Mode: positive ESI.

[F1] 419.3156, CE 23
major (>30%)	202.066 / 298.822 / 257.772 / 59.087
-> Ion formula probably C26H43O4+. This scan alone may not settle the call. Much of the strong signal is not assigned to this ion. It comes off at 373 s.

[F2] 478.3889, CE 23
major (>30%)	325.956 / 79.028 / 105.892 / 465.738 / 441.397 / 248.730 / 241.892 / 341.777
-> Ion formula probably C29H52NO4+. This scan alone may not settle the call. Much of the strong signal is not assigned to this ion. It comes off at 374 s.

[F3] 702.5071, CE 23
major (>30%)	184.073 [C5H15NO4P+]
moderate (5-30%)	702.507 [precursor]
-> C38H73NO8P+; most likely C38H72NO8P as [M+H]+. No structure assigned. This scan alone may not settle the call. Confidence 0.78. It comes off at 374 s.

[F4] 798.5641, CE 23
major (>30%)	184.073 / 798.562 [precursor]
moderate (5-30%)	739.487 [C39H73NaO9P+ (loss of C3H9N)] / 615.497
minor (<5%)	780.554 / 86.096 / 185.077
-> Ion formula probably C42H82NNaO9P+. This ion alone may not settle the call. Confidence 0.86. It comes off at 374 s.

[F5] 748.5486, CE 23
major (>30%)	184.073 [C5H15NO4P+] / 748.549 [precursor]
minor (<5%)	496.339 [C24H51NO7P+]
-> Tentatively the lipid PC 32:1;O (C40H78NO9P, [M+H]+). Confidence 0.80. It comes off at 375 s.

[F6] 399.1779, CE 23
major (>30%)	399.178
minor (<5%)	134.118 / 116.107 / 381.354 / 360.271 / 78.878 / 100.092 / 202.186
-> Ion formula probably C21H28NaO6+. This ion alone may not settle the call. It comes off at 375 s.

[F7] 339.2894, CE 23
major (>30%)	339.289 [precursor]
moderate (5-30%)	322.319 / 304.308
minor (<5%)	97.101 [C7H13+] / 135.117 [C10H15+] / 265.253 [C18H33O+ (loss of C3H6O2)] / 247.242 [C18H31+ (loss of C3H8O3)] / 95.085 [C7H11+] / 109.101 [C8H13+] / 83.086 [C6H11+]
-> Composition C21H39O3+; not identified further. Confidence 1.00. It comes off at 375 s.

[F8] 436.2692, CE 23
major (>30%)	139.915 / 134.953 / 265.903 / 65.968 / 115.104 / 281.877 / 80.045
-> Ion formula probably C24H38NO6+. This ion alone may not settle the call. Much of the strong signal is not assigned to this ion. It comes off at 375 s.

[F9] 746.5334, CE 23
major (>30%)	184.073 [C5H15NO4P+] / 746.532 [precursor]
-> C40H77NO9P+; most likely C40H76NO9P as [M+H]+. No structure assigned. Confidence 0.72. It comes off at 376 s.

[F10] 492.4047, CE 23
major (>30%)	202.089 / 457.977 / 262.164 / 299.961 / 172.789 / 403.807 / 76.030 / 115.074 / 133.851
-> Ion formula probably C30H54NO4+. This scan alone may not settle the call. Much of the strong signal is not assigned to this ion. It comes off at 378 s.

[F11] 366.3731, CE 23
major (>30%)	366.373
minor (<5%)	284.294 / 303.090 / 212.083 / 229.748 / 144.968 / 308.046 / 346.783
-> Ion formula probably C24H48NO+. It comes off at 379 s.

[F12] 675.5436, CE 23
major (>30%)	184.073 [C5H15NO4P+]
moderate (5-30%)	185.077
-> C37H76N2O6P+; most likely C37H75N2O6P as [M+H]+. No structure assigned. Likely class: Sphingolipids. Confidence 0.90. It comes off at 380 s.

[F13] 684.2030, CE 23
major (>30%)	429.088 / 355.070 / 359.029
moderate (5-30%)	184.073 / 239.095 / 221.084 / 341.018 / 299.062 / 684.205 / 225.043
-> Likely siloxane background ion. Confidence 0.95. It comes off at 380 s.

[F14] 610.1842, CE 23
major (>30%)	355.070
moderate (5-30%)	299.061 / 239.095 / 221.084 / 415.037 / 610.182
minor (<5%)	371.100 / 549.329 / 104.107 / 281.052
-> Likely siloxane background ion. Confidence 0.95. It comes off at 380 s.

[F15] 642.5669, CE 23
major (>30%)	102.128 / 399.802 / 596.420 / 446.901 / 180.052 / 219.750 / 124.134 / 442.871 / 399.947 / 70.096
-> Ion formula probably C38H76NO6+. This scan alone may not settle the call. Much of the strong signal is not assigned to this ion. It comes off at 382 s.

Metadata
Species: Homo sapiens
Acquired on: Thermo Orbitrap Exploris 240
Sample: material: cultured fibroblast cells; strain: HFF-hTERT fibroblasts; treatment: mock infection; time: 24 hours post infection; sample source: Primary human fibroblast cells (HFF)
Dataset: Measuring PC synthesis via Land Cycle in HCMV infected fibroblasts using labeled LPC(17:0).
